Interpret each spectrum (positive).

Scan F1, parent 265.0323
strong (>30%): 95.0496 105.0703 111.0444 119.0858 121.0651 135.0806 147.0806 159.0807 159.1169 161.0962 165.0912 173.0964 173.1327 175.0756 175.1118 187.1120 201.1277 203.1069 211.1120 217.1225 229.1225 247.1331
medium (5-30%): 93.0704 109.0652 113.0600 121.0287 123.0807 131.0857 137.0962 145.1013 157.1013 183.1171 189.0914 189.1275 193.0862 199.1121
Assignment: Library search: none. No confident formula. Small ions: 95.0496 C6H7O+. Retention 599 s.

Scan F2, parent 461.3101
strong (>30%): 135.1167 [C10H15+]
medium (5-30%): 133.1014 [C10H13+] 149.1324 [C11H17+] 177.1273 [C12H17O+] 195.1379 [C12H19O2+]
Assignment: Best ion formula, uncertain: C24H45O8+. (p = 0.72). Retention 607 s.

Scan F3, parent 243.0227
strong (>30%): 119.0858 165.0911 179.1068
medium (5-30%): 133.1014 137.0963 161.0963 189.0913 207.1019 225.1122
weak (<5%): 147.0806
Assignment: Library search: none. No confident formula. Retention 628 s.

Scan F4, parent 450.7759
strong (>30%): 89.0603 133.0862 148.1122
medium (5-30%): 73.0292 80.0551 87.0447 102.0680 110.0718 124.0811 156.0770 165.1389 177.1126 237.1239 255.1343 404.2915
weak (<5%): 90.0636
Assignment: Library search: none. No confident formula. Small ions: 165.1389 C10H17N2+, 156.0770 C6H10N3O2+, 148.1122 C10H14N+, 89.0603 C4H9O2+, 87.0447 C4H7O2+, 73.0292 C3H5O2+. Often a marker: 89.0603 (polyethylene glycol unit); isomers are possible. Retention 644 s.

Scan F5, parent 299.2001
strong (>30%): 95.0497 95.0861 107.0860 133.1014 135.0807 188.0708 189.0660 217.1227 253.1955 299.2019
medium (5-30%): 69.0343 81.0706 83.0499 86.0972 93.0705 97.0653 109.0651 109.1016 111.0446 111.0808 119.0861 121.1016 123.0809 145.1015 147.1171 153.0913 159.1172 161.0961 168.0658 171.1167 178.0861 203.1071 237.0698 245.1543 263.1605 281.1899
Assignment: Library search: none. No confident formula. Losses from the precursor: H2O to 281.1899, CH2O2 to 253.1955. Small ions: 171.1167 C13H15+, 159.1172 C12H15+, 147.1171 C11H15+, 145.1015 C11H13+, 133.1014 C10H13+, 121.1016 C9H13+, 119.0861 C9H11+, 111.0446 C6H7O2+, 109.1016 C8H13+, 107.0860 C8H11+, 97.0653 C6H9O+, 95.0861 C7H11+, 95.0497 C6H7O+, 93.0705 C7H9+, 86.0972 C5H12N+, 83.0499 C5H7O+, 81.0706 C6H9+, 69.0343 C4H5O+. Often a marker: 86.0972 (leucine or isoleucine immonium); isomers are possible. Retention 652 s.

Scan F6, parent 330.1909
strong (>30%): 86.0607 [C4H8NO+] 86.0971 [C5H12N+] 117.0372 121.0652 [C8H9O+] 137.0600 [C8H9O2+] 163.1119 [C11H15O+] 181.1226 [C11H17O2+] 191.1069 227.1267 312.1817 [C16H26NO5+] 313.0814
medium (5-30%): 67.0550 [C5H7+] 81.0706 [C6H9+] 93.0706 [C7H9+] 95.0860 [C7H11+] 97.0653 [C6H9O+] 99.0810 [C6H11O+] 104.0712 [C4H10NO2+] 109.1017 [C8H13+] 111.0445 [C6H7O2+] 116.0712 [C5H10NO2+] 121.1015 [C9H13+] 130.0501 [C5H8NO3+] 136.0759 [C8H10NO+] 165.0545 [C9H9O3+] 173.0953 182.0818 [C9H12NO3+] 184.1339 [C10H18NO2+] 209.1174 [C12H17O3+] 258.1494 [C16H20NO2+] 276.1597 [C16H22NO3+] 285.0889 285.1248 295.0712 312.2540 330.1903 [C16H28NO6+ precursor]
Assignment: Likely formula C16H27NO6 ([M+H]+, ion C16H28NO6+). (p = 0.90). Retention 656 s.

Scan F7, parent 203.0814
strong (>30%): 175.0871 [C10H11N2O+] 203.0821 [C11H11N2O2+ precursor]
medium (5-30%): 72.0452 [C3H6NO+] 81.0705 109.0653 [C7H9O+] 137.0602 [C8H9O2+] 139.1120 157.1339
weak (<5%): 57.0343 [C3H5O+] 69.0707 79.0549 [C6H7+] 83.0862 85.0655 86.0971 93.0705 [C7H9+] 95.0862 97.0655 107.0861 [C8H11+] 109.1017 111.0448 [C6H7O2+] 121.1015 125.0969 127.0757 127.1123 133.1016 147.0806 [C10H11O+] 149.0967 157.1013 161.0960 167.1068 175.1119 185.1333
Assignment: Likely formula C11H10N2O2 ([M+H]+, ion C11H11N2O2+). (p = 0.76). Retention 664 s.

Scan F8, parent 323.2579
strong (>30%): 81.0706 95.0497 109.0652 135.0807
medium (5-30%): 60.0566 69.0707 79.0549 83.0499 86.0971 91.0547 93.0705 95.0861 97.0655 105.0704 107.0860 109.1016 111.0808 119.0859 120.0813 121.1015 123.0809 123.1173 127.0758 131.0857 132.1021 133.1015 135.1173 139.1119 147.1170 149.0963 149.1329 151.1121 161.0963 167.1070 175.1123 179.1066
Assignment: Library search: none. No confident formula. Small ions: 149.1329 C11H17+, 147.1170 C11H15+, 135.1173 C10H15+, 133.1015 C10H13+, 123.1173 C9H15+, 121.1015 C9H13+, 120.0813 C8H10N+, 119.0859 C9H11+, 109.1016 C8H13+, 107.0860 C8H11+, 105.0704 C8H9+, 97.0655 C6H9O+, 95.0861 C7H11+, 95.0497 C6H7O+, 93.0705 C7H9+, 91.0547 C7H7+, 86.0971 C5H12N+, 83.0499 C5H7O+, 81.0706 C6H9+, 79.0549 C6H7+, 69.0707 C5H9+. Often a marker: 86.0971 (leucine or isoleucine immonium); isomers are possible. Retention 676 s.

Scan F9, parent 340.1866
strong (>30%): 181.0976 [C9H13N2O2+] 294.0631 323.1608 [C16H23N2O5+] 340.1857 [C16H26N3O5+ precursor]
medium (5-30%): 81.0706 [C6H9+] 86.0971 [C5H12N+] 93.0706 [C7H9+] 95.0497 [C6H7O+] 95.0861 [C7H11+] 109.0654 [C7H9O+] 109.1015 [C8H13+] 121.1014 [C9H13+] 137.0603 [C8H9O2+] 138.0914 [C8H12NO+] 139.1122 [C9H15O+] 164.0703 165.0662 [C8H9N2O2+] 165.1024 [C9H13N2O+] 197.1289 [C10H17N2O2+] 243.1343 [C11H19N2O4+] 268.0284 269.0312 277.1554 [C15H21N2O3+] 294.1820 [C15H24N3O3+] 295.0568 296.1616 [C14H22N3O4+]
weak (<5%): 98.0603 [C5H8NO+] 100.0762 [C5H10NO+] 107.0862 [C8H11+] 111.0813 [C7H11O+] 117.1028 [C5H13N2O+] 119.0861 [C9H11+] 123.1172 [C9H15+] 145.1015 [C11H13+] 297.1801 304.1913
Assignment: Likely formula C16H25N3O5 ([M+H]+, ion C16H26N3O5+). (p = 0.75). Retention 677 s.

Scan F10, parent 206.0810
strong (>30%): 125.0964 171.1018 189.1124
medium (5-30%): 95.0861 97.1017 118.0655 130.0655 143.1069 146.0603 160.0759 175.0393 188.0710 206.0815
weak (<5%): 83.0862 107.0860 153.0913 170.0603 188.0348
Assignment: The ion is C11H12NO3+. Some main peaks are unassigned, so the spectrum may be mixed. Retention 682 s.

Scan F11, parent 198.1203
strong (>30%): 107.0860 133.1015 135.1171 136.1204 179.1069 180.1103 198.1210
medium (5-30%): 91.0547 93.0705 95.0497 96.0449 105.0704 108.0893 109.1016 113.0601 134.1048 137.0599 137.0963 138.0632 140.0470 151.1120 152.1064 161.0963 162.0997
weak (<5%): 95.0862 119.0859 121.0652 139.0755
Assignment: [M+H]+ of C11H16O3, probably Loliolide, CC1(C)CC(O)CC2(C)OC(=O)C=C12. The selected precursor is its M+1 isotope peak. (p = 0.79). Retention 682 s.

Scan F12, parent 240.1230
strong (>30%): 150.0915 [C9H12NO+] 194.0795 194.1177 [C11H16NO2+] 240.1230 [C12H18NO4+ precursor]
medium (5-30%): 69.0707 [C5H9+] 84.0814 [C5H10N+] 86.0970 [C5H12N+] 106.0657 [C7H8N+] 111.0445 [C6H7O2+] 123.0808 [C8H11O+] 126.0552 [C6H8NO2+] 178.0865 [C10H12NO2+]
weak (<5%): 95.0861 [C7H11+] 109.1016 [C8H13+] 122.0964 [C8H12N+]
Assignment: Likely formula C12H17NO4 ([M+H]+, ion C12H18NO4+). (p = 0.81). Retention 683 s.

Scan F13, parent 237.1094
strong (>30%): 237.1102 [C11H18NaO4+ precursor]
medium (5-30%): 67.0551 [C5H7+] 69.0707 [C5H9+] 79.0550 [C6H7+] 81.0706 [C6H9+] 93.0705 [C7H9+] 95.0862 [C7H11+] 97.0653 [C6H9O+] 105.0703 [C8H9+] 107.0861 [C8H11+] 109.0654 [C7H9O+] 109.1017 [C8H13+] 111.0445 [C6H7O2+] 119.0860 [C9H11+] 121.0653 [C8H9O+] 121.1015 [C9H13+] 123.0809 [C8H11O+] 131.0859 [C10H11+] 133.1014 [C10H13+] 135.0807 [C9H11O+] 137.0964 [C9H13O+] 145.1013 [C11H13+] 149.0965 [C10H13O+] 159.1172 173.1328 175.0394 177.0916 [C11H13O2+] 177.1277 179.1071 [C11H15O2+] 191.1066 191.1436 193.0502 201.0918 201.1279 219.1028 219.1380
Assignment: Best ion formula, uncertain: C11H18NaO4+. (p = 0.59). Retention 708 s.

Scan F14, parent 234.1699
strong (>30%): 99.0810 [C6H11O+] 101.0603 [C5H9O2+] 105.0704 [C8H9+] 131.0495
medium (5-30%): 59.0501 [C3H7O+] 81.0706 [C6H9+] 95.0860 [C7H11+] 102.0556 107.0497 [C7H7O+] 107.0860 [C8H11+] 123.0807 [C8H11O+] 123.1171 [C9H15+] 133.0652 216.1385
weak (<5%): 74.0608 85.0655 [C5H9O+] 93.0706 [C7H9+] 121.1014 [C9H13+] 163.1483 217.1063
Assignment: Likely formula C11H20O4 ([M+NH4]+, ion C11H24NO4+). (p = 0.90). Retention 712 s.

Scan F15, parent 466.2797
strong (>30%): 86.0970 [C5H12N+] 132.1021 [C6H14NO2+]
medium (5-30%): 71.0499 [C4H7O+] 156.1385 [C9H18NO+] 184.1335 [C10H18NO2+] 202.1441 [C10H20NO3+]
Assignment: Best ion formula, uncertain: C25H40NO7+. (p = 0.58). Retention 716 s.

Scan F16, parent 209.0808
strong (>30%): 93.0705 [C7H9+] 107.0860 [C8H11+] 119.0859 [C9H11+] 121.0651 [C8H9O+] 121.1015 [C9H13+] 123.0809 [C8H11O+] 131.0861 [C10H11+] 135.0807 [C9H11O+] 135.1169 145.1016 149.0600 [C9H9O2+] 149.0964 149.1329 163.0757 [C10H11O2+] 163.1121 173.1329 191.1070 191.1435
medium (5-30%): 79.0550 [C6H7+] 81.0705 [C6H9+] 91.0549 [C7H7+] 95.0499 [C6H7O+] 95.0861 [C7H11+] 109.0652 [C7H9O+] 109.1015 [C8H13+] 111.0809 [C7H11O+] 133.1016 137.0965 [C9H13O+] 145.0647 [C10H9O+] 151.0757 [C9H11O2+] 151.1119 153.0913 [C9H13O2+] 163.1484 167.1065 173.0964 191.0707 [C11H11O3+]
Assignment: The ion is C11H13O4+. (p = 1.00). Retention 718 s.
Ranked candidates for C11H14O5 [M+H-H2O]+: Genipin, COC(=O)C1=COC(O)C2C(CO)=CCC12 (0.26) | none of these (0.74)

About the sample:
Source given for the study: C57BL/6
Mass spectrometer: Q-Exactive
Study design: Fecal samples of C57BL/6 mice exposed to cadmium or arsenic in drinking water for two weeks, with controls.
Sample: method: nanoLC Q-Exactive positive DDA
Study: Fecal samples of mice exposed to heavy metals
